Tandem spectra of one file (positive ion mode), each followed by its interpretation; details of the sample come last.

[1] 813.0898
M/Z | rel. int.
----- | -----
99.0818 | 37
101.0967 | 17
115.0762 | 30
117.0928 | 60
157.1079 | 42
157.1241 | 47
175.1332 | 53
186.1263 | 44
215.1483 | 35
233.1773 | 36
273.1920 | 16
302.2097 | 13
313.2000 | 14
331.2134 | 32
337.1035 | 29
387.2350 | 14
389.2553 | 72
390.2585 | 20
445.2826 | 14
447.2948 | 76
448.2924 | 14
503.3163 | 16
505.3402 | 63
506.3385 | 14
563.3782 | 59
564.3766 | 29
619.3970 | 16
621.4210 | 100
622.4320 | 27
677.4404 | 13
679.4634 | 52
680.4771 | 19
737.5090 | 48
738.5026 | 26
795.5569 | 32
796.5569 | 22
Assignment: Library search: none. Formula: undetermined. Small ions: 157.1079 C6H13N4O+, 115.0762 C6H11O2+, 101.0967 C6H13O+. Observed at 590 s.

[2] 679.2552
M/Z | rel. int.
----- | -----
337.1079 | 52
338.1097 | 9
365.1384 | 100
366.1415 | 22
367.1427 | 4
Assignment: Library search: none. Ranked ion formulas (unconfirmed): C28H43N2O17+ 0.12. Observed at 615 s.

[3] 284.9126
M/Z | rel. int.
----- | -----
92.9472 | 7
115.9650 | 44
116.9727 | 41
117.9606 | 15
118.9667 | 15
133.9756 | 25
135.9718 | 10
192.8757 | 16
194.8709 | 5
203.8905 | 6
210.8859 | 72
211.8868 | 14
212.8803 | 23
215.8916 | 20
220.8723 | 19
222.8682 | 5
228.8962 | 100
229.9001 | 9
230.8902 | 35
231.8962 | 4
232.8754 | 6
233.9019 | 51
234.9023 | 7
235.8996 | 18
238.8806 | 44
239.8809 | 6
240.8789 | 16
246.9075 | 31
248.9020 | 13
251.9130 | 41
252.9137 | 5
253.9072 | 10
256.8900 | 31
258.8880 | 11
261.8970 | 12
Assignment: Reads as inorganic or metal-containing ion. Confidence 0.80. Observed at 622 s.

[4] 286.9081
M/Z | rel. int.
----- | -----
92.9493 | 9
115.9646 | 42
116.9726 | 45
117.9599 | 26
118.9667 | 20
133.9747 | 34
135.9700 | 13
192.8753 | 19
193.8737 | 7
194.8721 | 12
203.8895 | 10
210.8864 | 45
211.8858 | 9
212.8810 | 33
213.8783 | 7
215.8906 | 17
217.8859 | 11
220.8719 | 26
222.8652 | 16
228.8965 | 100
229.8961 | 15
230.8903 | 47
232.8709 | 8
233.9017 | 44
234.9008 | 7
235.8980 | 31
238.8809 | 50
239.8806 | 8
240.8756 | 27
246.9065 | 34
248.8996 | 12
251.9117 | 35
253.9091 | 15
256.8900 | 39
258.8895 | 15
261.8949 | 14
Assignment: Reads as inorganic or metal-containing ion. Confidence 0.80. Observed at 641 s.

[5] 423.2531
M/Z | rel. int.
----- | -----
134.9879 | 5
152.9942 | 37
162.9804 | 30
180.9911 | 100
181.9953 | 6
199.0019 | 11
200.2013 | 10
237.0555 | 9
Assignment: Tentative composition C20H40O7P+. This scan alone may not settle the call. Observed at 652 s.

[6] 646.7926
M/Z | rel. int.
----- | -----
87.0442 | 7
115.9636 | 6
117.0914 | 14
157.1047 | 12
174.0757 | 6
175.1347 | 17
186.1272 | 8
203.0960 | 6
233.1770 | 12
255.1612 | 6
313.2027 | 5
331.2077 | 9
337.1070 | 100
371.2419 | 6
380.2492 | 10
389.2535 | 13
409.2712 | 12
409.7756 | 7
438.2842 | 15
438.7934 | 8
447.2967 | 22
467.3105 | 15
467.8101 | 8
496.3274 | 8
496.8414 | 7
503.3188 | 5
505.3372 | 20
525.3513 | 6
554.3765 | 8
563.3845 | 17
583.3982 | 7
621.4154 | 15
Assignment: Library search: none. Formula: undetermined. Small ions: 117.0914 C6H13O2+, 87.0442 C4H7O2+. Observed at 653 s.

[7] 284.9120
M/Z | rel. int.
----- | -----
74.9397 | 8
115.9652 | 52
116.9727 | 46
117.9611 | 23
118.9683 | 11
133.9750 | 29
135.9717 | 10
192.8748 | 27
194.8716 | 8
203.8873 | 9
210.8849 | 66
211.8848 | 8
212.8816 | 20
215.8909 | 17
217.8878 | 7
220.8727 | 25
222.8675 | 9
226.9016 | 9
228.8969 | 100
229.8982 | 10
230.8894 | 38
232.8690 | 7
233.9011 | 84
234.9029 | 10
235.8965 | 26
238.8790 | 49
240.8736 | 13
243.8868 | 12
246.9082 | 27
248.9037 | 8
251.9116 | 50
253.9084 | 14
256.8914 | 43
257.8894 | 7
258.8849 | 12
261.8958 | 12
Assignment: Reads as inorganic or metal-containing ion. Confidence 0.80. Observed at 655 s.

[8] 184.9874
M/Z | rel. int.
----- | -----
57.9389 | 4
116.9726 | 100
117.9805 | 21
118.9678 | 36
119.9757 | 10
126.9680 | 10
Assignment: Reads as inorganic or metal-containing ion. Confidence 0.80. Observed at 663 s.

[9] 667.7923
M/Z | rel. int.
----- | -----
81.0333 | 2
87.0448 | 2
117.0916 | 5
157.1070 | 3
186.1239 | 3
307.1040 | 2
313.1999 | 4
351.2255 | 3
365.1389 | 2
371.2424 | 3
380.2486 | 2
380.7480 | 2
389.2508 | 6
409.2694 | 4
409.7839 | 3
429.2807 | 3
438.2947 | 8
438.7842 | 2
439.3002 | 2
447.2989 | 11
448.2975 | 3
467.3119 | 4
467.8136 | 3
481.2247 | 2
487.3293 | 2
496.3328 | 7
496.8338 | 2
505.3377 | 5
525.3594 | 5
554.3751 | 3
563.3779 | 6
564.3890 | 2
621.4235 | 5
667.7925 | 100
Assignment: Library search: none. Formula: undetermined. Small ions: 117.0916 C6H13O2+, 87.0448 C4H7O2+. Observed at 668 s.

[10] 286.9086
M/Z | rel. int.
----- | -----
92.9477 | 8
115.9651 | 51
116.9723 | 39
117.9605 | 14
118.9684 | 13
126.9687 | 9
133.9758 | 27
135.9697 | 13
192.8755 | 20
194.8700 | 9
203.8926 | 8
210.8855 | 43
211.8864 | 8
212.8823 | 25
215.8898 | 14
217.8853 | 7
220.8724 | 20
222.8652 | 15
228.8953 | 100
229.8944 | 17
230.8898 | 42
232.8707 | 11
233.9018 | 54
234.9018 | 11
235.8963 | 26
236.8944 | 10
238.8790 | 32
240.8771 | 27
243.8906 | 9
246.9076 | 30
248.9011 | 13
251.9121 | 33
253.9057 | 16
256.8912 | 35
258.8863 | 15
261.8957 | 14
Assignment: Reads as inorganic or metal-containing ion. Confidence 0.80. Observed at 671 s.

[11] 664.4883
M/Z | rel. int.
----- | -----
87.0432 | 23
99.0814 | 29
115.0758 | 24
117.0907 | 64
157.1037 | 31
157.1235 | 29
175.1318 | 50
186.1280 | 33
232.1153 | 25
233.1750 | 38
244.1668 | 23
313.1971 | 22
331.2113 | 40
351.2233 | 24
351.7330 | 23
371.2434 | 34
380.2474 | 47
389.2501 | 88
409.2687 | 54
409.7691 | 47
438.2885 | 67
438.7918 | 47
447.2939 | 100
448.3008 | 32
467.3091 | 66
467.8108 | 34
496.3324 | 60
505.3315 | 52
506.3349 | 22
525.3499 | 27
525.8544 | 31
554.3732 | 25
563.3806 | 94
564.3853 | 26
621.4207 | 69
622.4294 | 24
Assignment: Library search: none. Formula: undetermined. Small ions: 115.0758 C6H11O2+, 99.0814 C6H11O+, 87.0432 C4H7O2+. Observed at 673 s.

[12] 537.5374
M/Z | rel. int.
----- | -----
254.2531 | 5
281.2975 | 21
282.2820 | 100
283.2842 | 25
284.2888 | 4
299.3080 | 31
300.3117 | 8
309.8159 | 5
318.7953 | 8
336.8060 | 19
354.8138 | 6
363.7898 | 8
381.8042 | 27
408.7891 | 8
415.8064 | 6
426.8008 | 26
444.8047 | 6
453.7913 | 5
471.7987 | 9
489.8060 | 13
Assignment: The ion is C34H69N2O2+. This scan alone may not settle the call. Some main peaks are unassigned, so the spectrum may be mixed. Observed at 679 s.

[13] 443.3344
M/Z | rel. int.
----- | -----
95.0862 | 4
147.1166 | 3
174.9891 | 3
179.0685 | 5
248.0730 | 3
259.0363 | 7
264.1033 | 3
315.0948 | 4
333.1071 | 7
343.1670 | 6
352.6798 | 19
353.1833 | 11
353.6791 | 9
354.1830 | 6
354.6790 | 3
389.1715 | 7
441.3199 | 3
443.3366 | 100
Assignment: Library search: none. Formula: undetermined. Small ions: 147.1166 C11H15+, 95.0862 C7H11+. Observed at 681 s.

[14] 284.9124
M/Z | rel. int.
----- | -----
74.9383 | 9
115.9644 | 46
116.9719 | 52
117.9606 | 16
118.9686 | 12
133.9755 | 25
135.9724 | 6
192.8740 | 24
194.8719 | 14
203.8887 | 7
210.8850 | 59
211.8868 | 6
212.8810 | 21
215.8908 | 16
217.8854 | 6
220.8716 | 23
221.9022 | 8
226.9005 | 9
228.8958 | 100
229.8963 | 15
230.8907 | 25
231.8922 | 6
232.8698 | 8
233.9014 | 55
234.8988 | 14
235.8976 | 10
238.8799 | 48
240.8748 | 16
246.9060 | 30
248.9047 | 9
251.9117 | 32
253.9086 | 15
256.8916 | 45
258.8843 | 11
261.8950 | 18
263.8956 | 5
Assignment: Reads as inorganic or metal-containing ion. Confidence 0.80. Observed at 689 s.

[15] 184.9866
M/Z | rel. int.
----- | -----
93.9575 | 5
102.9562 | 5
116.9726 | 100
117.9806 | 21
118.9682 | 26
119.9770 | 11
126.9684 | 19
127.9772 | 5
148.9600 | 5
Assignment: Reads as inorganic or metal-containing ion. Confidence 0.80. Observed at 696 s.

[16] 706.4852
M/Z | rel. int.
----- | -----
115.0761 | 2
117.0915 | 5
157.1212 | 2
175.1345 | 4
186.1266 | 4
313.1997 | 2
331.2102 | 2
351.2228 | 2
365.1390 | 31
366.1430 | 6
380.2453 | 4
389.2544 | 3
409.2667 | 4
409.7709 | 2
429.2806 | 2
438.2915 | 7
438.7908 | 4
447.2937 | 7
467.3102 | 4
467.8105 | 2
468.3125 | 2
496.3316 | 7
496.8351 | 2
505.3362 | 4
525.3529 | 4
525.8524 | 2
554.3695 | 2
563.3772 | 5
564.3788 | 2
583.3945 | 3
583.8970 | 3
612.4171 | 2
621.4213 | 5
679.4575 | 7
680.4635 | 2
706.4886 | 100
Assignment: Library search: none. Formula: undetermined. Small ions: 117.0915 C6H13O2+, 115.0761 C6H11O2+. Observed at 708 s.

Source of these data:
Source: Homo sapiens
Acquired on: maXis
Preparation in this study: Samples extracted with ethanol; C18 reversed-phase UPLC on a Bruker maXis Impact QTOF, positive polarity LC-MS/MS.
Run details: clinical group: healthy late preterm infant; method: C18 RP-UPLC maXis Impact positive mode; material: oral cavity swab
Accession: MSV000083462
